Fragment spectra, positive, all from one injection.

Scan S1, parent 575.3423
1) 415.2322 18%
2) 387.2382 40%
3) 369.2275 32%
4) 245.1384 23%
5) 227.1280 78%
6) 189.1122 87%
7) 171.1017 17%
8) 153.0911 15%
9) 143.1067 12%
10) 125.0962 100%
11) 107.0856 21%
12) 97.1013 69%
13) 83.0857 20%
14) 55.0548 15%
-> Ion formula probably C29H51O11+. RT 4.8 min.
Peak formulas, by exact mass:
  55.0548 = C4H7+
  83.0857 = C6H11+
  97.1013 = C7H13+
  107.0856 = C8H11+
  125.0962 = C8H13O+
  143.1067 = C8H15O2+
  153.0911 = C9H13O2+
  171.1017 = C9H15O3+
  189.1122 = C9H17O4+
  227.1280 = C12H19O4+
  245.1384 = C12H21O5+
  369.2275 = C20H33O6+
  387.2382 = C20H35O7+
  415.2322 = C21H35O8+

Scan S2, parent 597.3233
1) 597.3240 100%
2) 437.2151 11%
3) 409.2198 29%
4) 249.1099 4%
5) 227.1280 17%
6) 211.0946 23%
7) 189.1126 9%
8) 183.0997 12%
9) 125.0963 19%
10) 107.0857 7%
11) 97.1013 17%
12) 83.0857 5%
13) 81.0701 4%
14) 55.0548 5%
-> Low-mass fragments fit 107.0857 C8H11+, 97.1013 C7H13+, 83.0857 C6H11+, 81.0701 C6H9+, 55.0548 C4H7+. RT 4.8 min.

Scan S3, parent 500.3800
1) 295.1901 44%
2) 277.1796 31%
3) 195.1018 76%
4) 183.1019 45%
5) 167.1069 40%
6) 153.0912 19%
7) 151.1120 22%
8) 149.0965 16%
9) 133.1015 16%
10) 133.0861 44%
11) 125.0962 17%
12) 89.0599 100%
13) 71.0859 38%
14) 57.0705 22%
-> Ion C24H54NO9+, likely [M+NH4]+ of C24H50O9; structure open. Estimated probability 0.71. RT 4.8 min.
Structure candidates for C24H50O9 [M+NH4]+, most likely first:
  0.36 CCCCCCCCOCCOCCOCCOCCOCCOCCOCCOCCO
  0.64 none of these
Peak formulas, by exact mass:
  57.0705 = C4H9+
  71.0859 = C5H11+
  89.0599 = C4H9O2+
  125.0962 = C8H13O+
  133.0861 = C6H13O3+
  133.1015 = C10H13+
  149.0965 = C10H13O+
  151.1120 = C10H15O+
  153.0912 = C9H13O2+
  167.1069 = C10H15O2+
  183.1019 = C10H15O3+
  195.1018 = C11H15O3+

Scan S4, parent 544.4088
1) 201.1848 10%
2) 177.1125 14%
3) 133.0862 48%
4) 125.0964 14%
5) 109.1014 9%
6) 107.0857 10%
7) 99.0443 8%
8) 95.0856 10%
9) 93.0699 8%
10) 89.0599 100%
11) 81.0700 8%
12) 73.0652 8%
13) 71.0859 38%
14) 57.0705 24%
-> Tentatively CCCCCCCCOCCOCCOCCOCCOCCOCCOCCOCCOCCO (C26H54O10, [M+NH4]+). Likely class: Organooxygen compounds. Estimated probability 0.52. RT 4.8 min.
Structure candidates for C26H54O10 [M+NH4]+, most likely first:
  0.52 CCCCCCCCOCCOCCOCCOCCOCCOCCOCCOCCOCCO
  0.07 CCCCC(CC)COCCOCCOCCOCCOCCOCCOCCOCCOCCO
  0.41 none of these
Peak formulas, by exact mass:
  57.0705 = C4H9+
  71.0859 = C5H11+
  73.0652 = C4H9O+
  81.0700 = C6H9+
  89.0599 = C4H9O2+
  93.0699 = C7H9+
  95.0856 = C7H11+
  99.0443 = C5H7O2+
  107.0857 = C8H11+
  109.1014 = C8H13+
  125.0964 = C8H13O+
  133.0862 = C6H13O3+
  177.1125 = C8H17O4+
  201.1848 = C12H25O2+

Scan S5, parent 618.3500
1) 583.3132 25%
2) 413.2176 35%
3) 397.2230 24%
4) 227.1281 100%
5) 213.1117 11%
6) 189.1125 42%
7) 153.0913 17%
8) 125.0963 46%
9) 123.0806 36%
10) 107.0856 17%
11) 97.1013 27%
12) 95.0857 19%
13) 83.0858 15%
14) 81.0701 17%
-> Precursor loses H2O + NH3 to 583.3132. Low-mass fragments fit 107.0856 C8H11+, 97.1013 C7H13+, 95.0857 C7H11+, 83.0858 C6H11+, 81.0701 C6H9+. Formula candidates: C30H52NO12+, score 0.18. RT 4.8 min.

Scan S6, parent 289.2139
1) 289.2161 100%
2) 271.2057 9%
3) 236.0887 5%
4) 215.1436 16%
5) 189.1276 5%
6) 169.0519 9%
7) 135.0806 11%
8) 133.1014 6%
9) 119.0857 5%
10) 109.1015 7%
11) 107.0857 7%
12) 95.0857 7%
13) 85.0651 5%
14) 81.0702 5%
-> Ion formula probably C19H29O2+. Estimated probability 0.80. RT 4.8 min.
Peak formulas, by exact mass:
  81.0702 = C6H9+
  85.0651 = C5H9O+
  95.0857 = C7H11+
  107.0857 = C8H11+
  109.1015 = C8H13+
  119.0857 = C9H11+
  133.1014 = C10H13+
  135.0806 = C9H11O+
  189.1276 = C13H17O+
  215.1436 = C15H19O+ (loss of C4H10O)
  271.2057 = C19H27O+ (loss of H2O)
  289.2161 = C19H29O2+ (precursor)

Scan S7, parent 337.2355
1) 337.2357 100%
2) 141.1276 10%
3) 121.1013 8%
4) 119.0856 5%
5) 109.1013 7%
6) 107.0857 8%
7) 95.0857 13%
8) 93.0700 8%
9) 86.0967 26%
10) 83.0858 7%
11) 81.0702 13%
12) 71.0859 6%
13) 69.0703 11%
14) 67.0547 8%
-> Low-mass fragments fit 119.0856 C9H11+, 109.1013 C8H13+, 107.0857 C8H11+, 95.0857 C7H11+, 93.0700 C7H9+, 86.0967 C5H12N+, 83.0858 C6H11+, 81.0702 C6H9+, 71.0859 C5H11+, 69.0703 C5H9+, 67.0547 C5H7+. RT 4.8 min.

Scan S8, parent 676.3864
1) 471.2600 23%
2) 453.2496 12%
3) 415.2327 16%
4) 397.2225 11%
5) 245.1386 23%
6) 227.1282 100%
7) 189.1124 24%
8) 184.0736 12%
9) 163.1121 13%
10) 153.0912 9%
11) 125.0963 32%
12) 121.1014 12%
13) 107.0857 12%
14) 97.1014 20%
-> Ion formula probably C33H58NO13+. A better scan would help confirm this. Estimated probability 0.55. RT 4.8 min.
Peak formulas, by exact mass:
  97.1014 = C7H13+
  107.0857 = C8H11+
  125.0963 = C8H13O+
  153.0912 = C9H13O2+
  163.1121 = C11H15O+
  184.0736 = C9H12O4+•
  189.1124 = C9H17O4+
  227.1282 = C12H19O4+
  245.1386 = C12H21O5+
  397.2225 = C21H33O7+
  415.2327 = C21H35O8+
  453.2496 = C24H37O8+
  471.2600 = C24H39O9+

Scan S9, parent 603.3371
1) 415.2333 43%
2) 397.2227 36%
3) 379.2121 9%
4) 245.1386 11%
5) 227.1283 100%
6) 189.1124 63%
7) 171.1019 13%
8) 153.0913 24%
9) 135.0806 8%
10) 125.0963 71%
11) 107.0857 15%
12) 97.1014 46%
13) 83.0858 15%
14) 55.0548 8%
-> Ion formula probably C30H51O12+. RT 4.9 min.
Peak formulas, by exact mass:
  55.0548 = C4H7+
  83.0858 = C6H11+
  97.1014 = C7H13+
  107.0857 = C8H11+
  125.0963 = C8H13O+
  135.0806 = C9H11O+
  153.0913 = C9H13O2+
  171.1019 = C9H15O3+
  189.1124 = C9H17O4+
  227.1283 = C12H19O4+
  245.1386 = C12H21O5+
  379.2121 = C21H31O6+
  397.2227 = C21H33O7+
  415.2333 = C21H35O8+

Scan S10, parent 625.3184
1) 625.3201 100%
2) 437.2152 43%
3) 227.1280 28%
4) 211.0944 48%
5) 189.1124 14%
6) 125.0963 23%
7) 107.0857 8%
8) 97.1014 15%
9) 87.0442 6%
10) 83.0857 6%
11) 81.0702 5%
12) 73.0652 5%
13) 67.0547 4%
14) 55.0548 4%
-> Ion formula probably C30H50NaO12+. RT 4.9 min.
Peak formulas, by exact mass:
  55.0548 = C4H7+
  67.0547 = C5H7+
  73.0652 = C4H9O+
  81.0702 = C6H9+
  83.0857 = C6H11+
  87.0442 = C4H7O2+
  97.1014 = C7H13+
  107.0857 = C8H11+
  125.0963 = C8H13O+
  189.1124 = C9H17O4+
  211.0944 = C9H16NaO4+
  227.1280 = C12H19O4+
  625.3201 = C30H50NaO12+ (precursor)

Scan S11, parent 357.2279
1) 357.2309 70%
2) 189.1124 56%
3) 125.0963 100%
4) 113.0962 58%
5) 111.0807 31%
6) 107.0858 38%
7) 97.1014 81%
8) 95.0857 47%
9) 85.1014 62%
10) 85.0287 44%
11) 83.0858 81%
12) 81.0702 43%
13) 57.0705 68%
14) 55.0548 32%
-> Low-mass fragments fit 125.0963 C8H13O+, 111.0807 C7H11O+, 107.0858 C8H11+, 97.1014 C7H13+, 95.0857 C7H11+, 85.1014 C6H13+, 85.0287 C4H5O2+, 83.0858 C6H11+, 81.0702 C6H9+, 57.0705 C4H9+, 55.0548 C4H7+. RT 4.9 min.

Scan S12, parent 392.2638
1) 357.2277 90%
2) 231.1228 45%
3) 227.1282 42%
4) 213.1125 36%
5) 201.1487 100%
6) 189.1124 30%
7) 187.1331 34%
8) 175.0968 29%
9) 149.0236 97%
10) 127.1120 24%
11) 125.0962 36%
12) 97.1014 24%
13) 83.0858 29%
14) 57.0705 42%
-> Ion formula probably C19H38NO7+. RT 4.9 min.
Peak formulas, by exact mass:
  57.0705 = C4H9+
  83.0858 = C6H11+
  97.1014 = C7H13+
  125.0962 = C8H13O+
  127.1120 = C8H15O+
  149.0236 = C8H5O3+
  175.0968 = C8H15O4+
  187.1331 = C10H19O3+
  189.1124 = C9H17O4+
  201.1487 = C11H21O3+
  213.1125 = C11H17O4+
  231.1228 = C11H19O5+
  357.2277 = C19H33O6+ (loss of H2O + NH3)

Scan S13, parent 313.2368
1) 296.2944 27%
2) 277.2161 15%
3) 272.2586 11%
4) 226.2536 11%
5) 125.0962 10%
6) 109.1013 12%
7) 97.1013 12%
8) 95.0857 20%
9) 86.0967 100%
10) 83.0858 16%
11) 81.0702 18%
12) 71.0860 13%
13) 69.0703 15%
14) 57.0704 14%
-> Precursor loses 2 H2O to 277.2161. Low-mass fragments fit 109.1013 C8H13+, 97.1013 C7H13+, 95.0857 C7H11+, 86.0967 C5H12N+, 83.0858 C6H11+, 81.0702 C6H9+, 71.0860 C5H11+, 69.0703 C5H9+, 57.0704 C4H9+. RT 4.9 min.

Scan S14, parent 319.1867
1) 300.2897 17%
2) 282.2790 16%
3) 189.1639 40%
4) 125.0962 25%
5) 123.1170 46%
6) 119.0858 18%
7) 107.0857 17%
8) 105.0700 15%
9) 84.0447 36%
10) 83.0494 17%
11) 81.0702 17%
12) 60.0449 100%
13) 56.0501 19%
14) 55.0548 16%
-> Ion formula probably C17H28NaO4+. Estimated probability 0.56. RT 4.9 min.
Peak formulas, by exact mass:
  55.0548 = C4H7+
  81.0702 = C6H9+
  83.0494 = C5H7O+
  105.0700 = C8H9+
  107.0857 = C8H11+
  119.0858 = C9H11+
  123.1170 = C9H15+
  125.0962 = C8H13O+
  189.1639 = C14H21+

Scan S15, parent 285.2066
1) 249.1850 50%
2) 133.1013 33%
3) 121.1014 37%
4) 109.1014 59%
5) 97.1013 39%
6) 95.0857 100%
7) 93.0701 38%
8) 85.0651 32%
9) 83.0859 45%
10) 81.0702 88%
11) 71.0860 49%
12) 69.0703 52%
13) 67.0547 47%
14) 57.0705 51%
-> Precursor loses 2 H2O to 249.1850. Low-mass fragments fit 109.1014 C8H13+, 97.1013 C7H13+, 95.0857 C7H11+, 93.0701 C7H9+, 85.0651 C5H9O+, 83.0859 C6H11+, 81.0702 C6H9+, 71.0860 C5H11+, 69.0703 C5H9+, 67.0547 C5H7+, 57.0705 C4H9+. RT 4.9 min.

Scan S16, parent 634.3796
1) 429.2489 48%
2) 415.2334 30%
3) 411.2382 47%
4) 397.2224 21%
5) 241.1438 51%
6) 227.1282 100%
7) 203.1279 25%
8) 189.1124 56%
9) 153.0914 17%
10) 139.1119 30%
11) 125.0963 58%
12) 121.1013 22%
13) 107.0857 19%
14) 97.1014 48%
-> Ion formula probably C31H56NO12+. RT 4.9 min.
Peak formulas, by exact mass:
  97.1014 = C7H13+
  107.0857 = C8H11+
  125.0963 = C8H13O+
  139.1119 = C9H15O+
  153.0914 = C9H13O2+
  189.1124 = C9H17O4+
  203.1279 = C10H19O4+
  227.1282 = C12H19O4+
  241.1438 = C13H21O4+
  397.2224 = C21H33O7+
  411.2382 = C22H35O7+
  415.2334 = C21H35O8+
  429.2489 = C22H37O8+

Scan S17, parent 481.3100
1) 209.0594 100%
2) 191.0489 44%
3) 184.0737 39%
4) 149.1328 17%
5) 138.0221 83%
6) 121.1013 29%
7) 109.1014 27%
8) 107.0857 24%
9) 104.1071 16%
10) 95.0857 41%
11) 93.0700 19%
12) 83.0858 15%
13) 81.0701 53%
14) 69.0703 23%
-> Low-mass fragments fit 149.1328 C11H17+, 109.1014 C8H13+, 107.0857 C8H11+, 104.1071 C5H14NO+, 95.0857 C7H11+, 93.0700 C7H9+, 83.0858 C6H11+, 81.0701 C6H9+, 69.0703 C5H9+. Formula candidates: C26H45N2O4S+, score 0.30. RT 4.9 min.

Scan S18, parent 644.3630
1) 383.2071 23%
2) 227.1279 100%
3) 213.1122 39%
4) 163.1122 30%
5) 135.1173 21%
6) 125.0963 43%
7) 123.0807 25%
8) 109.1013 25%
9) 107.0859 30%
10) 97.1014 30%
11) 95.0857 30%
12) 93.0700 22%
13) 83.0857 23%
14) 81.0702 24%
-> Low-mass fragments fit 163.1122 C11H15O+, 135.1173 C10H15+, 123.0807 C8H11O+, 109.1013 C8H13+, 107.0859 C8H11+, 97.1014 C7H13+, 95.0857 C7H11+, 93.0700 C7H9+, 83.0857 C6H11+, 81.0702 C6H9+. Formula candidates: C32H54NO12+, score 0.45. RT 5.0 min.

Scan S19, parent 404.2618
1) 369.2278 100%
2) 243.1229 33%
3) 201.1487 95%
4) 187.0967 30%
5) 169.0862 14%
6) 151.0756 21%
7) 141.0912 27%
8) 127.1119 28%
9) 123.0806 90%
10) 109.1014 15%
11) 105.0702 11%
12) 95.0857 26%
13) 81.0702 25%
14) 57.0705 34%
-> Ion C20H38NO7+, likely [M+NH4]+ of C20H34O7; structure open. Estimated probability 0.81. RT 5.0 min.
Peak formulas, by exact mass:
  57.0705 = C4H9+
  81.0702 = C6H9+
  95.0857 = C7H11+
  105.0702 = C8H9+
  109.1014 = C8H13+
  123.0806 = C8H11O+
  127.1119 = C8H15O+
  141.0912 = C8H13O2+
  151.0756 = C9H11O2+
  169.0862 = C9H13O3+
  187.0967 = C9H15O4+
  201.1487 = C11H21O3+
  243.1229 = C12H19O5+
  369.2278 = C20H33O6+ (loss of H2O + NH3)

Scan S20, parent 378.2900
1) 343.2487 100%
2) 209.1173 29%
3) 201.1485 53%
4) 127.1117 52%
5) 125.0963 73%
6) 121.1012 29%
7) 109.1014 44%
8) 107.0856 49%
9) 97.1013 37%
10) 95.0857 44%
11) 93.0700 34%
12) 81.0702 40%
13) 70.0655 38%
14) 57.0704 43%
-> Low-mass fragments fit 109.1014 C8H13+, 107.0856 C8H11+, 97.1013 C7H13+, 95.0857 C7H11+, 93.0700 C7H9+, 81.0702 C6H9+, 70.0655 C4H8N+, 57.0704 C4H9+. RT 5.0 min.

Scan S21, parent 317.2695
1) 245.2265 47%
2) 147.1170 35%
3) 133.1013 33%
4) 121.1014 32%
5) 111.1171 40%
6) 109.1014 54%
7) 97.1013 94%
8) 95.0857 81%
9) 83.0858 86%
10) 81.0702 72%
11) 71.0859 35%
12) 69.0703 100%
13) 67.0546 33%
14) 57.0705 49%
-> Likely 9,10-Dihydroxystearic acid, CCCCCCCCC(O)C(O)CCCCCCCC(=O)O or a close isomer (C18H36O4, [M+H]+). Likely class: Fatty Acyls. Estimated probability 0.84. RT 5.0 min.
Peak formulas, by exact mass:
  57.0705 = C4H9+
  67.0546 = C5H7+
  69.0703 = C5H9+
  71.0859 = C5H11+
  81.0702 = C6H9+
  83.0858 = C6H11+
  95.0857 = C7H11+
  97.1013 = C7H13+
  109.1014 = C8H13+
  111.1171 = C8H15+
  133.1013 = C10H13+
  147.1170 = C11H15+
  245.2265 = C18H29+ (loss of H8O4)

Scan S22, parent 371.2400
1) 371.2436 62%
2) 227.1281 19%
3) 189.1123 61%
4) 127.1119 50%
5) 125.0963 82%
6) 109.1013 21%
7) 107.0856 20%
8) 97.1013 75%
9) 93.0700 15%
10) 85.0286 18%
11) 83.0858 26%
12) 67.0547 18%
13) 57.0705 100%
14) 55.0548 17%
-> Ion formula probably C20H35O6+. Estimated probability 0.88. RT 5.0 min.
Peak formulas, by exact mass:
  55.0548 = C4H7+
  57.0705 = C4H9+
  67.0547 = C5H7+
  83.0858 = C6H11+
  85.0286 = C4H5O2+
  93.0700 = C7H9+
  97.1013 = C7H13+
  107.0856 = C8H11+
  109.1013 = C8H13+
  125.0963 = C8H13O+
  127.1119 = C8H15O+
  189.1123 = C9H17O4+
  227.1281 = C12H19O4+
  371.2436 = C20H35O6+ (precursor)

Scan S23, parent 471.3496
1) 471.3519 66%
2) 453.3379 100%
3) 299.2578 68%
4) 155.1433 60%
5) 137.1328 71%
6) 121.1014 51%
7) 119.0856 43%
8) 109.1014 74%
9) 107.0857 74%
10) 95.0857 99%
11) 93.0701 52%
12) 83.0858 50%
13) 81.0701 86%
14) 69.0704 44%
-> Precursor loses H2O to 453.3379. Low-mass fragments fit 155.1433 C10H19O+, 137.1328 C10H17+, 119.0856 C9H11+, 109.1014 C8H13+, 107.0857 C8H11+, 95.0857 C7H11+, 93.0701 C7H9+, 83.0858 C6H11+, 81.0701 C6H9+, 69.0704 C5H9+. RT 5.0 min.

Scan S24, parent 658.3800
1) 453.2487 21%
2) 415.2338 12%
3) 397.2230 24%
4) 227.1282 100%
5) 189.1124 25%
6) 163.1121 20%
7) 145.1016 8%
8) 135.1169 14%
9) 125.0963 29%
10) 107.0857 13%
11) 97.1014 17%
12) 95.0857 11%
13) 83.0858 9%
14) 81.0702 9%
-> Low-mass fragments fit 163.1121 C11H15O+, 145.1016 C11H13+, 135.1169 C10H15+, 107.0857 C8H11+, 97.1014 C7H13+, 95.0857 C7H11+, 83.0858 C6H11+, 81.0702 C6H9+. Formula candidates: C33H56NO12+, score 0.46. RT 5.0 min.

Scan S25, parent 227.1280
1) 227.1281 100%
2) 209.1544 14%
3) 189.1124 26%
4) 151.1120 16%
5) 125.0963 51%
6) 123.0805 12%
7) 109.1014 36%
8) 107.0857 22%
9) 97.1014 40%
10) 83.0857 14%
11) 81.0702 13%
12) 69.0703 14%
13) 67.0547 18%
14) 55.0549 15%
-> Ion C12H19O4+, likely [M+H]+ of C12H18O4; structure open. Estimated probability 0.75. RT 5.0 min.
Peak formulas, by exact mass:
  55.0549 = C4H7+
  67.0547 = C5H7+
  69.0703 = C5H9+
  81.0702 = C6H9+
  83.0857 = C6H11+
  97.1014 = C7H13+
  107.0857 = C8H11+
  109.1014 = C8H13+
  123.0805 = C8H11O+
  125.0963 = C8H13O+
  151.1120 = C10H15O+ (loss of C2H4O3)
  189.1124 = C9H17O4+ (loss of C3H2)
  227.1281 = C12H19O4+ (precursor)

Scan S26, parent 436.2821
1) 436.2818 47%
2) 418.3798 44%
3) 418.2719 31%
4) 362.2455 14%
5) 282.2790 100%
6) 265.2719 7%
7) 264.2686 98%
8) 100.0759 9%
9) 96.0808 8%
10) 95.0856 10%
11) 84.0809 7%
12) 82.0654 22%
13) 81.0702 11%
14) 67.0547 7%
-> A weak lead: LPE O-16:2, C21H42NO6P, [M+H]+. Estimated probability 0.66. RT 5.0 min.
Peak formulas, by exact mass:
  67.0547 = C5H7+
  81.0702 = C6H9+
  82.0654 = C5H8N+
  84.0809 = C5H10N+
  95.0856 = C7H11+
  96.0808 = C6H10N+
  100.0759 = C5H10NO+
  264.2686 = C18H34N+
  282.2790 = C18H36NO+
  362.2455 = C18H37NO4P+ (loss of C3H6O2)
  418.2719 = C21H41NO5P+ (loss of H2O)
  436.2818 = C21H43NO6P+ (precursor)

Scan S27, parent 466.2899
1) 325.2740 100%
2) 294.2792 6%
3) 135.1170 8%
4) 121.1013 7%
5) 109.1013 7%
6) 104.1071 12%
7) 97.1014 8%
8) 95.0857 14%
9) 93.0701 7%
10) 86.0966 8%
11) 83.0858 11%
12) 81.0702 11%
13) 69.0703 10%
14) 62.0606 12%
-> Ion formula C22H45NO7P+; adduct and structure open. Likely class: Glycerophospholipids. A better scan would help confirm this. Estimated probability 0.95. RT 5.1 min.
Peak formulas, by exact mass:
  62.0606 = C2H8NO+
  69.0703 = C5H9+
  81.0702 = C6H9+
  83.0858 = C6H11+
  86.0966 = C5H12N+
  93.0701 = C7H9+
  95.0857 = C7H11+
  97.1014 = C7H13+
  104.1071 = C5H14NO+
  109.1013 = C8H13+
  135.1170 = C10H15+
  294.2792 = C19H36NO+
  325.2740 = C20H37O3+

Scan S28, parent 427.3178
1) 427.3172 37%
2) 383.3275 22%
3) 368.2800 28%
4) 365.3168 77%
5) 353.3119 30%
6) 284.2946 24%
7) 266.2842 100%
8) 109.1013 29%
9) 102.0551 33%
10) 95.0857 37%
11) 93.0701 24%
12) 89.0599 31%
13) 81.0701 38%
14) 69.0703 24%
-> Ion formula probably C28H43O3+. A better scan would help confirm this. RT 5.1 min.

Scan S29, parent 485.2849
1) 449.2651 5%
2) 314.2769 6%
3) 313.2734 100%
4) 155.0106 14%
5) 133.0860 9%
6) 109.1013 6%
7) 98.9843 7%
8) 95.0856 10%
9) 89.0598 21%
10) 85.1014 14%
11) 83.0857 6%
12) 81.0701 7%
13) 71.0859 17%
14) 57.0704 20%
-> A weak lead: LPG 16:0, C22H45O9P, [M+H]+. Estimated probability 0.66. RT 5.1 min.
Peak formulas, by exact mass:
  57.0704 = C4H9+
  71.0859 = C5H11+
  81.0701 = C6H9+
  83.0857 = C6H11+
  85.1014 = C6H13+
  89.0598 = C4H9O2+
  95.0856 = C7H11+
  98.9843 = H4O4P+
  109.1013 = C8H13+
  133.0860 = C6H13O3+
  155.0106 = C3H8O5P+
  313.2734 = C19H37O3+
  449.2651 = C22H42O7P+ (loss of 2 H2O)

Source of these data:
Organism: Homo sapiens
MS platform: Q Exactive
Preparation in this study: Dry swabs extracted with ethanol-water (9:1) or methanol for urine, with sulfa drug internal standards; reverse-phase C18 LC-MS, positive electrospray, Q Exactive.
Extract: ethanol-water (9:1)
Method: C18 positive ESI, Q Exactive
Clinical group: healthy
Material: feces
Title: Amerindians UrbanizationGradient
Keywords: feces, urine, skin, urban
